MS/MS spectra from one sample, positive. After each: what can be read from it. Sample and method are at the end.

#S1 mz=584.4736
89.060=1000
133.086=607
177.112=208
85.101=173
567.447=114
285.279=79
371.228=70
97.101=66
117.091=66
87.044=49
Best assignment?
Tentatively CCCCCCCCCCCCCCOCCOCCOCCOCCOCCOCCOCCOCCO or a related isomer (C30H62O9, [M+NH4]+). (p = 0.65). It comes off at 680 s.
Assigned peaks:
  567.447 C30H63O9+
  371.228 C16H35O9+
  285.279 C18H37O2+
  177.112 C8H17O4+
  117.091 C6H13O2+
  97.101 C7H13+
  89.060 C4H9O2+
  87.044 C4H7O2+
  85.101 C6H13+
Structure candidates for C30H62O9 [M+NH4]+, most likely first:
  CCCCCCCCCCCCCCOCCOCCOCCOCCOCCOCCOCCOCCO: 65%
  something else: 35%

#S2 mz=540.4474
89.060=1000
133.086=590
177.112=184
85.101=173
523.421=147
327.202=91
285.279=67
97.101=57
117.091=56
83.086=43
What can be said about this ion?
Tentatively CCCCCCCCCCCCCCOCCOCCOCCOCCOCCOCCOCCO or a related isomer (C28H58O8, [M+NH4]+). Class: Organooxygen compounds. (p = 0.53). It comes off at 681 s.
Assigned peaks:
  523.421 C28H59O8+
  327.202 C14H31O8+
  285.279 C18H37O2+
  117.091 C6H13O2+
  97.101 C7H13+
  85.101 C6H13+
  83.086 C6H11+
Structure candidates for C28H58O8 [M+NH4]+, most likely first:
  CCCCCCCCCCCCCCOCCOCCOCCOCCOCCOCCOCCO: 53%
  something else: 47%

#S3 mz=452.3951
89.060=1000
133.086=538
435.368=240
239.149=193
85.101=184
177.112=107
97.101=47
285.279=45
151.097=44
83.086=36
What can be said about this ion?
Tentatively CCCCCCCCCCCCCCOCCOCCOCCOCCOCCO or a related isomer (C24H50O6, [M+NH4]+). (p = 0.54). It comes off at 682 s.
Assigned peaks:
  435.368 C24H51O6+
  239.149 C10H23O6+
  151.097 C6H15O4+
  97.101 C7H13+
  85.101 C6H13+
Structure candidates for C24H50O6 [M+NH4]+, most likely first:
  CCCCCCCCCCCCCCOCCOCCOCCOCCOCCO: 54%
  something else: 46%

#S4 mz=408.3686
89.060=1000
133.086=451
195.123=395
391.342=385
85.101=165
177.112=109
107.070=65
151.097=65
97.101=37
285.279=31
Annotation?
Tentatively 2-[2-[2-(2-tetradecoxyethoxy)ethoxy]ethoxy]ethanol, CCCCCCCCCCCCCCOCCOCCOCCOCCO or a related isomer (C22H46O5, [M+NH4]+). (p = 0.69). It comes off at 683 s.
Assigned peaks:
  391.342 C22H47O5+
  195.123 C8H19O5+
  151.097 C6H15O4+
  107.070 C4H11O3+
  85.101 C6H13+
Structure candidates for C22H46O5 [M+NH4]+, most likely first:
  2-[2-[2-(2-tetradecoxyethoxy)ethoxy]ethoxy]ethanol, CCCCCCCCCCCCCCOCCOCCOCCOCCO: 69%
  something else: 31%

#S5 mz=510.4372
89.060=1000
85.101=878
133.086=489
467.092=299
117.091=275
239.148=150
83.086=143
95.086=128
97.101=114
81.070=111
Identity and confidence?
Tentatively CCCCCCCCCCCCCCCOCCOCCOCCOCCOCCOCCO or a related isomer (C27H56O7, [M+NH4]+). (p = 0.51). It comes off at 687 s.
Assigned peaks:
  239.148 C10H23O6+
  117.091 C6H13O2+
  97.101 C7H13+
  95.086 C7H11+
  85.101 C6H13+
  83.086 C6H11+
  81.070 C6H9+
Structure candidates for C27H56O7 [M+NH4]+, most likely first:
  CCCCCCCCCCCCCCCOCCOCCOCCOCCOCCOCCO: 29%
  CCCCCCCCCCCCOCC(C)OCC(C)OCC(C)OCCOCCOCCO: 8%
  CCCCCCCCCCCCCOCCOCCOCCOCCOCCOCCOCC: 4%
  something else: 59%

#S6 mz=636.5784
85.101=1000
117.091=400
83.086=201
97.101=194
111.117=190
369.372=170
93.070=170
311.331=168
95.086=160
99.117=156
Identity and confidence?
Low-mass fragments fit 117.091 C6H13O2+, 111.117 C8H15+, 99.117 C7H15+, 97.101 C7H13+, 95.086 C7H11+, 93.070 C7H9+, 85.101 C6H13+, 83.086 C6H11+. No formula scored well. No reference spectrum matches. It comes off at 687 s.

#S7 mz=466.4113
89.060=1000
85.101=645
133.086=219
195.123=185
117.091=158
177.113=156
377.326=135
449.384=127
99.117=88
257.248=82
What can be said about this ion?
Tentatively CCCCCCCCCCCCCCCOCCOCCOCCOCCOCCO or a related isomer (C25H52O6, [M+NH4]+). (p = 0.52). It comes off at 688 s.
Assigned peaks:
  449.384 C25H53O6+
  377.326 C21H45O5+
  195.123 C8H19O5+
  117.091 C6H13O2+
  99.117 C7H15+
  85.101 C6H13+
Structure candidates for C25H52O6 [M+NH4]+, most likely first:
  CCCCCCCCCCCCCCCOCCOCCOCCOCCOCCO: 27%
  something else: 73%

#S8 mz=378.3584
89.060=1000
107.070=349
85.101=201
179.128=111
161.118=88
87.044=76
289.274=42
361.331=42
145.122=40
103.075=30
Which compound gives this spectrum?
Tentative composition C21H48NO4+. (p = 0.60). It comes off at 691 s.
Assigned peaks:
  361.331 C21H45O4+
  289.274 C17H37O3+
  179.128 C8H19O4+
  161.118 C8H17O3+
  145.122 C8H17O2+
  107.070 C4H11O3+
  87.044 C4H7O2+
  85.101 C6H13+

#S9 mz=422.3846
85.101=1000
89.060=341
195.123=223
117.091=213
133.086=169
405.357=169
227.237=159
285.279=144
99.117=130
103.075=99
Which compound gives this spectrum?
Tentatively 2-[2-[2-(2-pentadecoxyethoxy)ethoxy]ethoxy]ethanol, CCCCCCCCCCCCCCCOCCOCCOCCOCCO or a related isomer (C23H48O5, [M+NH4]+). (p = 0.52). It comes off at 696 s.
Assigned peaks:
  405.357 C23H49O5+
  227.237 C15H31O+
  195.123 C8H19O5+
  117.091 C6H13O2+
  103.075 C5H11O2+
  99.117 C7H15+
  85.101 C6H13+
Structure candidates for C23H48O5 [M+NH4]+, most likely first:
  2-[2-[2-(2-pentadecoxyethoxy)ethoxy]ethoxy]ethanol, CCCCCCCCCCCCCCCOCCOCCOCCOCCO: 38%
  1-[2-[2-[2-(2-ethoxyethoxy)ethoxy]ethoxy]ethoxy]tridecane, CCCCCCCCCCCCCOCCOCCOCCOCCOCC: 4%
  CC(C)CCCC(C)CCCC(C)CCOCCOCCOCCOCCO: 3%
  something else: 55%

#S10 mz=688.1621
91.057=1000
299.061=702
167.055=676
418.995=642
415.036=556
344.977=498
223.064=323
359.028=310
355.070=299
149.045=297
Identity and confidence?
Likely siloxane background ion. (p = 0.95). It comes off at 698 s.

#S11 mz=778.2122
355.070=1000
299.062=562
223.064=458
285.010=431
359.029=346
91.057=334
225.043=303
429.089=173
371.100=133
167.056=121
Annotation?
Likely siloxane background ion. (p = 0.95). It comes off at 700 s.

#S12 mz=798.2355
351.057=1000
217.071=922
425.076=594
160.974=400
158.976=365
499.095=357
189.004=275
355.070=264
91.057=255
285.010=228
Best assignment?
No formula scored well. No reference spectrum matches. It comes off at 707 s.

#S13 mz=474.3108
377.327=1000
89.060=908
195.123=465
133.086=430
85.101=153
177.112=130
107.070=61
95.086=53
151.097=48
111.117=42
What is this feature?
Tentatively CCCCCCCCCCCCCOCCOCCOCCOCCOS(=O)(=O)O or a related isomer (C21H44O8S, [M+NH4]+). (p = 0.63). It comes off at 718 s.
Assigned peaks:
  377.327 C21H45O5+
  195.123 C8H19O5+
  177.112 C8H17O4+
  151.097 C6H15O4+
  111.117 C8H15+
  107.070 C4H11O3+
  95.086 C7H11+
  89.060 C4H9O2+
  85.101 C6H13+
Structure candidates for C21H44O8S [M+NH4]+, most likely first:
  CCCCCCCCCCCCCOCCOCCOCCOCCOS(=O)(=O)O: 63%
  something else: 37%

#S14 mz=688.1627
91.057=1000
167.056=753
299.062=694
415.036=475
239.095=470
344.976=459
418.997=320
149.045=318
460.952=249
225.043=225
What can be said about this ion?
Likely siloxane background ion. (p = 0.95). It comes off at 722 s.

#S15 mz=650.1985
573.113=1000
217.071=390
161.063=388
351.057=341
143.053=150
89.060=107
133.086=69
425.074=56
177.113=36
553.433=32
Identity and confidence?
Low-mass fragments fit 89.060 C4H9O2+. No formula scored well. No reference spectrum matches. It comes off at 723 s.

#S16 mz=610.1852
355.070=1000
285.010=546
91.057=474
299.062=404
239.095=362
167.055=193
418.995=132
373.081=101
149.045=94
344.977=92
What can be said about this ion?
Likely siloxane background ion. (p = 0.95). It comes off at 726 s.

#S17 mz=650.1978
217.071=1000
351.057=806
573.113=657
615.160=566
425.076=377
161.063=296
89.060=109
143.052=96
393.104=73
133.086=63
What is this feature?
Losses from the precursor: H2O + NH3 to 615.160. Low-mass fragments fit 89.060 C4H9O2+. No formula scored well. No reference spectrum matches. It comes off at 728 s.

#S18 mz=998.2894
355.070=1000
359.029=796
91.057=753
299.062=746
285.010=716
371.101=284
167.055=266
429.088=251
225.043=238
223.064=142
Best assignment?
Likely siloxane background ion. (p = 0.95). It comes off at 738 s.

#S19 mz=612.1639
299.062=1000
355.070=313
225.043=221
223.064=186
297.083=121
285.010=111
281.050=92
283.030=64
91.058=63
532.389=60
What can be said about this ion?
Likely siloxane background ion. (p = 0.95). It comes off at 741 s.

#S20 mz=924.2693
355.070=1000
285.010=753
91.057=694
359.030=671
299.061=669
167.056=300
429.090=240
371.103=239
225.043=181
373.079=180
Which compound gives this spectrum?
Likely siloxane background ion. (p = 0.95). It comes off at 742 s.

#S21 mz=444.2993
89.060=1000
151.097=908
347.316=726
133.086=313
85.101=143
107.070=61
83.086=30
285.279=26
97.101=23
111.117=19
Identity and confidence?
Likely 2-[2-(2-tetradecoxyethoxy)ethoxy]ethyl hydrogen sulfate, CCCCCCCCCCCCCCOCCOCCOCCOS(=O)(=O)O or a close isomer (C20H42O7S, [M+NH4]+). Class: Organic sulfuric acids and derivatives. (p = 0.72). It comes off at 743 s.
Assigned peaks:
  347.316 C20H43O4+
  151.097 C6H15O4+
  107.070 C4H11O3+
  89.060 C4H9O2+
  85.101 C6H13+
Structure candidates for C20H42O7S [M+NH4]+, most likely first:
  2-[2-(2-tetradecoxyethoxy)ethoxy]ethyl hydrogen sulfate, CCCCCCCCCCCCCCOCCOCCOCCOS(=O)(=O)O: 72%
  something else: 28%

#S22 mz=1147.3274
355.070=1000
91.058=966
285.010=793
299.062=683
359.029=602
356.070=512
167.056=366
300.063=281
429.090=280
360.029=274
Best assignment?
Likely siloxane background ion. (p = 0.95). It comes off at 745 s.

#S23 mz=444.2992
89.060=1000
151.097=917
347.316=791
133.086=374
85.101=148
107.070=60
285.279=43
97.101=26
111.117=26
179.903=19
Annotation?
Likely 2-[2-(2-tetradecoxyethoxy)ethoxy]ethyl hydrogen sulfate, CCCCCCCCCCCCCCOCCOCCOCCOS(=O)(=O)O or a close isomer (C20H42O7S, [M+NH4]+). (p = 0.72). It comes off at 749 s.
Assigned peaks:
  347.316 C20H43O4+
  285.279 C18H37O2+
  151.097 C6H15O4+
  107.070 C4H11O3+
  89.060 C4H9O2+
  85.101 C6H13+
Structure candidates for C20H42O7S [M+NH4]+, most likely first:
  2-[2-(2-tetradecoxyethoxy)ethoxy]ethyl hydrogen sulfate, CCCCCCCCCCCCCCOCCOCCOCCOS(=O)(=O)O: 72%
  something else: 28%

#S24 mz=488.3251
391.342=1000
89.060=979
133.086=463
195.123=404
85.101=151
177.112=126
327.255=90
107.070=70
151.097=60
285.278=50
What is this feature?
Likely CCCCCCCCCCCCCCOCCOCCOCCOCCOS(=O)(=O)O or a close isomer (C22H46O8S, [M+NH4]+). (p = 0.74). It comes off at 749 s.
Assigned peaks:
  391.342 C22H47O5+
  285.278 C18H37O2+
  195.123 C8H19O5+
  177.112 C8H17O4+
  151.097 C6H15O4+
  107.070 C4H11O3+
  89.060 C4H9O2+
  85.101 C6H13+
Structure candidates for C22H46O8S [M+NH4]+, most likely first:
  CCCCCCCCCCCCCCOCCOCCOCCOCCOS(=O)(=O)O: 74%
  something else: 26%

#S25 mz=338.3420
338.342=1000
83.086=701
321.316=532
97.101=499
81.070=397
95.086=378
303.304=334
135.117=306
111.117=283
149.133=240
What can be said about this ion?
Ion C22H44NO+, likely [M+H]+ of C22H43NO; structure open. (p = 0.97). It comes off at 754 s.
Assigned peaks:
  338.342 precursor
  321.316 C22H41O+
  303.304 C22H39+
  149.133 C11H17+
  135.117 C10H15+
  111.117 C8H15+
  97.101 C7H13+
  95.086 C7H11+
  83.086 C6H11+
  81.070 C6H9+

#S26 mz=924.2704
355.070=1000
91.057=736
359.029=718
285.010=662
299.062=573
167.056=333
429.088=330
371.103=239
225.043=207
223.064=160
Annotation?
Likely siloxane background ion. (p = 0.95). It comes off at 757 s.

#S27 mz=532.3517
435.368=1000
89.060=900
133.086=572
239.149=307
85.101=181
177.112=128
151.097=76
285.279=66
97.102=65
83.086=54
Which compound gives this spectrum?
Tentatively CCCCCCCCCCCCCCOCCOCCOCCOCCOCCOS(=O)(=O)O or a related isomer (C24H50O9S, [M+NH4]+). (p = 0.57). It comes off at 759 s.
Assigned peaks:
  435.368 C24H51O6+
  285.279 C18H37O2+
  239.149 C10H23O6+
  177.112 C8H17O4+
  151.097 C6H15O4+
  97.102 C7H13+
  89.060 C4H9O2+
  85.101 C6H13+
  83.086 C6H11+
Structure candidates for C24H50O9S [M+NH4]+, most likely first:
  CCCCCCCCCCCCCCOCCOCCOCCOCCOCCOS(=O)(=O)O: 57%
  something else: 43%

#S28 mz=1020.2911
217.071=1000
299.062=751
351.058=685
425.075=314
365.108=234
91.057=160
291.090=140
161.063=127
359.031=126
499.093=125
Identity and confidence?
No formula scored well. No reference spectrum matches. It comes off at 763 s.

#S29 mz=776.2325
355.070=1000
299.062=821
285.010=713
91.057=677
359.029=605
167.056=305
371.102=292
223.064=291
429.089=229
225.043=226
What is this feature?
Likely siloxane background ion. (p = 0.95). It comes off at 764 s.

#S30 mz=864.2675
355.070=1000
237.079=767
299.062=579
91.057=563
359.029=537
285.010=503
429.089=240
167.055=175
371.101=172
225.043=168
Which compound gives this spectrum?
Likely siloxane background ion. (p = 0.95). It comes off at 769 s.

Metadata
Source given for the study: environmental samples
Mass spectrometer: Q Exactive
Preparation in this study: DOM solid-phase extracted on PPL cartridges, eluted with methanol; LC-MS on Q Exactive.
Setting: water depth 2 m
Material: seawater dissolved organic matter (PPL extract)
Extract: PPL solid-phase extraction, methanol
Study: DOM - Patagonia Fjord
Keywords: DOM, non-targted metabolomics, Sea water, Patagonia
